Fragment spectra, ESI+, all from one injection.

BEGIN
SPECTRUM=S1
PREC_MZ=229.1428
91.0608; 42
109.0977; 38
125.0962; 57 = C8H13O+
133.1039; 31
139.1198; 34
141.0600; 33
149.0634; 50
158.1078; 30
167.1034; 33
173.1294; 29
175.1098; 95
193.0830; 30
193.1219; 197 = C12H17O2+
210.1187; 43
211.1335; 999 = C12H19O3+
212.1362; 95
213.1502; 44
229.1411; 104 = C12H21O4+ precursor
END
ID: C12H21O4+; most likely C12H20O4 as [M+H]+. No structure assigned. Observed at 266 s.

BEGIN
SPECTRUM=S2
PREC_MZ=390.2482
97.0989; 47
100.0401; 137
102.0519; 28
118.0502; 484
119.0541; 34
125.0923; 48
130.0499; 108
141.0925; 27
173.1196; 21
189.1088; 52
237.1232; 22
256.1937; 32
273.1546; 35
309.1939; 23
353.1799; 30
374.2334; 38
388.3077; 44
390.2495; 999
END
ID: Small ions: 100.0401 C4H6NO2+. Tentative formulas, best first: C19H36NO7+ (score 0.37, explains 65%). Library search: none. Observed at 267 s.

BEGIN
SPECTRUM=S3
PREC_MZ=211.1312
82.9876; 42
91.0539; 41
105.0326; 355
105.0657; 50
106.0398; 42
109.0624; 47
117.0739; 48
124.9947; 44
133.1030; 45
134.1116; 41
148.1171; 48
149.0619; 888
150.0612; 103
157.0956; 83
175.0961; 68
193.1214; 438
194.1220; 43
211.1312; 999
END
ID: Ion formula C10H20NaO3+; adduct and structure open. This ion alone may not settle the call. Observed at 268 s.

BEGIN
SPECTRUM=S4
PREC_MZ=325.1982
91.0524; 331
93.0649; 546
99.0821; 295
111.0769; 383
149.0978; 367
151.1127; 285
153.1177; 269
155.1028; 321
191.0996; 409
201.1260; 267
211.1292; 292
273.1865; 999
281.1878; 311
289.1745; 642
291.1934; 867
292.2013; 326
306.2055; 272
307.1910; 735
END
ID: Precursor loses H2O to 307.1910. Small ions: 99.0821 C6H11O+. No confident formula. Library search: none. Observed at 269 s.

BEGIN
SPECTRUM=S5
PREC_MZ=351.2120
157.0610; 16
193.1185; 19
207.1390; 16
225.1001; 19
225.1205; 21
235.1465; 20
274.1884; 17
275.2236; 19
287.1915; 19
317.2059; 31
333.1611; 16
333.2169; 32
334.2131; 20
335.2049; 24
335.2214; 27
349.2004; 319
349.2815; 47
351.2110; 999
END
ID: Ion formula C18H32NaO5+; adduct and structure open. This ion alone may not settle the call. Observed at 270 s.

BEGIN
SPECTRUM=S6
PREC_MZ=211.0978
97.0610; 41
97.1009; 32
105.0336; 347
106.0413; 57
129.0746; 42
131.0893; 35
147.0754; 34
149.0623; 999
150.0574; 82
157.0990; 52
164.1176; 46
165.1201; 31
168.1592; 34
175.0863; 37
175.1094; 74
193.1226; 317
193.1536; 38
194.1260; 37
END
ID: Ion formula C11H15O4+; adduct and structure open. A better scan would help confirm this. Much of the strong signal is not assigned to this ion. Observed at 271 s.

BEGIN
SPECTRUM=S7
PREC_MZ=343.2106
95.0888; 97
97.0653; 119 = C6H9O+
105.0344; 193 = C7H5O+
153.0931; 112
155.1080; 92 = C9H15O2+
163.0460; 159
163.0762; 999 = C10H11O2+
164.0822; 159
173.1201; 118
186.1492; 90
227.1316; 286
277.2177; 98
307.1820; 117
324.2232; 115
325.2041; 247 = C18H29O5+
327.2208; 97
341.1785; 90
343.2153; 223 = C18H31O6+ precursor
END
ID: Ion formula probably C18H31O6+. A better scan would help confirm this. Observed at 272 s.

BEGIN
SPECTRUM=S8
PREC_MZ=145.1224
75.0229; 7
75.0454; 13 = C3H7O2+
83.0528; 14
83.0903; 6
84.0545; 11
87.0455; 9 = C4H7O2+
89.0609; 193
97.0674; 12
97.0965; 7
101.0560; 33
103.0760; 147 = C5H11O2+
104.0816; 8
107.0688; 12
109.0986; 22
115.0731; 8
125.0862; 7
127.1090; 11
145.1229; 999 = C8H17O2+ precursor
END
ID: C8H17O2+; most likely C8H16O2 as [M+H]+. No structure assigned. Class: Fatty Acyls. A better scan would help confirm this. Observed at 275 s.
Possible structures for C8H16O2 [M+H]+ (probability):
- octanoate, CCCCCCCC(=O)O (41%)
- 6-Methylheptanoic acid, CC(C)CCCCC(=O)O (8%)
- Methyl heptanoate, CCCCCCC(=O)OC (5%)
- 2-Methylheptanoic acid, CCCCCC(C)C(=O)O (4%)
- 5-Methylheptanoic acid, CCC(C)CCCC(=O)O (4%)
- none of these (38%)

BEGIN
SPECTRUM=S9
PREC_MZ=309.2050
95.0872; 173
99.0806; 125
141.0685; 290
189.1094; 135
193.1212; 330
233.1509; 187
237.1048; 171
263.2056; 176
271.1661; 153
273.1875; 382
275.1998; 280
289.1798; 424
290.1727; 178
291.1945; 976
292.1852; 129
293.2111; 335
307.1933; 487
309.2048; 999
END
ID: Ion formula C18H29O4+; adduct and structure open. Observed at 275 s.

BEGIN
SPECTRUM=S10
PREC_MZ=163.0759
91.0364; 48
105.0331; 355 = C7H5O+
105.0728; 42
142.1176; 46
163.0754; 999 = C10H11O2+ precursor
END
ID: C10H11O2+; most likely C10H10O2 as [M+H]+. No structure assigned. A better scan would help confirm this. Observed at 279 s.
Possible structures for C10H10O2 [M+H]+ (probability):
- Benzoylacetone, CC(=O)CC(=O)c1ccccc1 (31%)
- [6-(2-methoxyethenyl)cyclohexa-2,4-dien-1-ylidene]methanone, COC=CC1C=CC=CC1=C=O (17%)
- Allyl benzoate, C=CCOC(=O)c1ccccc1 (8%)
- none of these (44%)

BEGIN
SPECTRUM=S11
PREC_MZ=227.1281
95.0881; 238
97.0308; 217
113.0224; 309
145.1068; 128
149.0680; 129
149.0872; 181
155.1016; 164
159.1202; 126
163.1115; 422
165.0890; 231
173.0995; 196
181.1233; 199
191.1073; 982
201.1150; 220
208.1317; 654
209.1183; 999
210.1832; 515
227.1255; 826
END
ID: Ion formula probably C12H19O4+. Observed at 280 s.

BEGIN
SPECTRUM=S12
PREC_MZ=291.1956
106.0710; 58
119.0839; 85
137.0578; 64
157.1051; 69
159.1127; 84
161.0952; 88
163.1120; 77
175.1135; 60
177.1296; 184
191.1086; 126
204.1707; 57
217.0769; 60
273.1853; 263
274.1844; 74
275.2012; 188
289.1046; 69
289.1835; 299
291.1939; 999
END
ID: Ion formula probably C18H27O3+. Observed at 280 s.

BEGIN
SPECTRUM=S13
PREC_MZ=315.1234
100.0588; 33
105.0196; 49 = C3H5O4+
105.0336; 145 = C7H5O+ benzoyl
109.0962; 27
149.0614; 999 = C9H9O2+
150.0692; 104
170.1060; 37
170.1255; 27
179.1013; 42
197.1210; 36
201.1075; 28
219.2108; 30
277.2033; 32
295.1878; 48
295.2029; 56
296.2341; 50
297.2142; 28
298.2127; 27
END
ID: Likely Diethylene glycol dibenzoate, O=C(OCCOCCOC(=O)c1ccccc1)c1ccccc1 (C18H18O5, [M+H]+). Observed at 280 s.
Possible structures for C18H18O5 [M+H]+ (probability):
- Diethylene glycol dibenzoate, O=C(OCCOCCOC(=O)c1ccccc1)c1ccccc1 (81%)
- none of these (19%)

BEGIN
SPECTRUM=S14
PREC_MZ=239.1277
95.0501; 56 = C6H7O+
105.0343; 148 = C7H5O+
106.0365; 34
117.0930; 83
161.1322; 36
163.0763; 999 = C10H11O2+
164.0798; 140
177.1263; 57 = C12H17O+
179.0996; 27
179.1377; 58
183.0971; 33
193.1188; 35
203.1445; 71
221.1564; 247
222.1171; 30
222.1577; 35
223.1331; 26
223.1698; 38
END
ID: C13H19O4+; most likely C13H18O4 as [M+H]+. No structure assigned. A better scan would help confirm this. Observed at 281 s.
Possible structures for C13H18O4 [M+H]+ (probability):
- 1-(2-hydroxypropoxy)propan-2-yl benzoate, CC(O)COCC(C)OC(=O)c1ccccc1 (25%)
- 1-(1-hydroxypropan-2-yloxy)propan-2-yl benzoate, CC(CO)OCC(C)OC(=O)c1ccccc1 (6%)
- none of these (69%)

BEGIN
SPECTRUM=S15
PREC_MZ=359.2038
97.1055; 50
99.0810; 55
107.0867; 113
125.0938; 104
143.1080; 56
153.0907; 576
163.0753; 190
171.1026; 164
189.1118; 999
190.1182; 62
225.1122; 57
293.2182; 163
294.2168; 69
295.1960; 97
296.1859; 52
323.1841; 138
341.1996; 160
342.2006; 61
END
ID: Precursor loses 2 H2O to 323.1841. Small ions: 107.0867 C8H11+. Tentative formulas, best first: C18H31O7+ (score 0.34, explains 76%). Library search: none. Observed at 287 s.

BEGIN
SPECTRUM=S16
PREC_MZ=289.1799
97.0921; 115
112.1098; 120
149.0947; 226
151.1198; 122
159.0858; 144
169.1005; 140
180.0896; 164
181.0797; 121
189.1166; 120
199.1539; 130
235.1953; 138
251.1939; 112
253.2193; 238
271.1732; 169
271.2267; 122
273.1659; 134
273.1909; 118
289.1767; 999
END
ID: Ion formula probably C18H25O3+. A better scan would help confirm this. Much of the strong signal is not assigned to this ion. Observed at 287 s.

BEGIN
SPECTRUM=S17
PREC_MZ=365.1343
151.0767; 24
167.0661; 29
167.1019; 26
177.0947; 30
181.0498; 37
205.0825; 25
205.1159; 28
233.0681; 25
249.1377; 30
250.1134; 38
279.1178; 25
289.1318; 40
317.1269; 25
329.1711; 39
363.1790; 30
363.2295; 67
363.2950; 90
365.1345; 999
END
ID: Ion formula probably C20H22NaO5+. This ion alone may not settle the call. Observed at 288 s.

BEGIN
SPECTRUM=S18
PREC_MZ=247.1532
89.0236; 999 = C3H5O3+
97.0679; 52
107.0260; 58
117.0186; 286 = C4H5O4+
135.0300; 292 = C4H7O5+
145.0856; 465 = C7H13O3+
146.0827; 82
146.0978; 52
148.0660; 51
150.1292; 56
155.0662; 90
173.0816; 599 = C8H13O4+
191.0474; 52
191.0905; 263 = C8H15O5+
193.0973; 57
201.0856; 55
204.1366; 81
247.1504; 193
END
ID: Likely dibutyl (s)-malate, CCCCOC(=O)CC(O)C(=O)OCCCC (C12H22O5, [M+H]+). Observed at 290 s.
Possible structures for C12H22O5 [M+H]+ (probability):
- dibutyl (s)-malate, CCCCOC(=O)CC(O)C(=O)OCCCC (71%)
- none of these (29%)

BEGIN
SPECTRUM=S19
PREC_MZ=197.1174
81.0158; 24
81.0370; 85
91.0583; 71
95.0498; 46 = C6H7O+
97.0600; 61
105.0692; 25 = C8H9+
107.0872; 25 = C8H11+
123.0481; 26
137.1319; 25
139.0759; 24 = C8H11O2+
151.1072; 50
161.1005; 67
161.1221; 30
161.1368; 33
179.1086; 338 = C11H15O2+
180.1136; 27
181.1137; 23
197.1187; 999 = C11H17O3+ precursor
END
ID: C11H17O3+; most likely C11H16O3 as [M+H]+. No structure assigned. Observed at 291 s.
Possible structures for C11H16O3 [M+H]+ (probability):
- Loliolide, CC1(C)CC(O)CC2(C)OC(=O)C=C12 (10%)
- 6-prop-2-enyl-1,4-dioxaspiro[4.5]decan-7-one, C=CCC1C(=O)CCCC12OCCO2 (9%)
- 3-propyl-4,5,6,7-tetrahydro-1-benzofuran-5,6-diol, CCCc1coc2c1CC(O)C(O)C2 (8%)
- none of these (73%)

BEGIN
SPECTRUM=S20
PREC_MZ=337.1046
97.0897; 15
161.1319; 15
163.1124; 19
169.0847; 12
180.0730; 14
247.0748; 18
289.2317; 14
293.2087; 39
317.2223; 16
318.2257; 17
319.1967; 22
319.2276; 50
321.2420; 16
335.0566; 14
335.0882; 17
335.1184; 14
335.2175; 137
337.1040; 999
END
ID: Ion formula probably C18H18NaO5+. This ion alone may not settle the call. Observed at 295 s.

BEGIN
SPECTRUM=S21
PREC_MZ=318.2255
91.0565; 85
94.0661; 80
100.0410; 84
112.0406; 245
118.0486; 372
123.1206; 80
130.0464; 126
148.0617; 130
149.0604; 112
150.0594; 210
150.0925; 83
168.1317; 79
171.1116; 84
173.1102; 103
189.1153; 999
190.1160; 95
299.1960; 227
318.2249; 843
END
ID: Ion formula probably C16H32NO5+. A better scan would help confirm this. Observed at 297 s.

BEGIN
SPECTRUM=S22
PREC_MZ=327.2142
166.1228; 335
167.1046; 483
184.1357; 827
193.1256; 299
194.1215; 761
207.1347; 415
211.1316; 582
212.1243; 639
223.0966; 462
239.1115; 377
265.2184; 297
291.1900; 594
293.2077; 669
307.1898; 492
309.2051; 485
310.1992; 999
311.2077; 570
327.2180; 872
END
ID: Ion formula probably C18H31O5+. A better scan would help confirm this. Much of the strong signal is not assigned to this ion. Observed at 297 s.

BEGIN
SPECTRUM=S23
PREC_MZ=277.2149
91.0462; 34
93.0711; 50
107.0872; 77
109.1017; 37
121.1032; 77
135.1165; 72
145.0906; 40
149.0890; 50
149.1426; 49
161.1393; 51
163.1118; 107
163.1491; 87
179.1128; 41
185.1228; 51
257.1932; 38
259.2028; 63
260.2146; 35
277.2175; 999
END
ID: Ion formula C18H29O2+; adduct and structure open. Observed at 299 s.

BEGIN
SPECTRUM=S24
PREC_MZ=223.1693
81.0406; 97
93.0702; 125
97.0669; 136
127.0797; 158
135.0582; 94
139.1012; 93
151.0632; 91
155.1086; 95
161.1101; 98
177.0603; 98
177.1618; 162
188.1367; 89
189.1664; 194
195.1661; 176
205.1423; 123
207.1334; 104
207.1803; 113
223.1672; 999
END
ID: Ion formula C14H23O2+; adduct and structure open. A better scan would help confirm this. Observed at 300 s.

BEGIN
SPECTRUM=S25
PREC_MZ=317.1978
105.0345; 203 = C7H5O+
129.0596; 58
129.0917; 653 = C7H13O2+
130.0521; 85
149.0601; 999 = C9H9O2+
150.0620; 170
175.0954; 70 = C8H15O4+
189.0527; 59
189.1015; 90
213.1884; 62
229.1448; 682 = C12H21O4+
263.2407; 83
279.2349; 127
280.2788; 61
298.2428; 69
299.1869; 280 = C16H27O5+
299.2590; 76
315.1731; 63
END
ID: Ion formula probably C16H29O6+. The call may need more than this one scan. Observed at 301 s.

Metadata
Sample origin: Homo sapiens
Acquired on: maXis
Sample: extract: 80% methanol; material: skin swab; treatment: decomposition of donor body outdoors; clinical group: deceased; method: reverse phase C18, positive ESI, maXis II
Data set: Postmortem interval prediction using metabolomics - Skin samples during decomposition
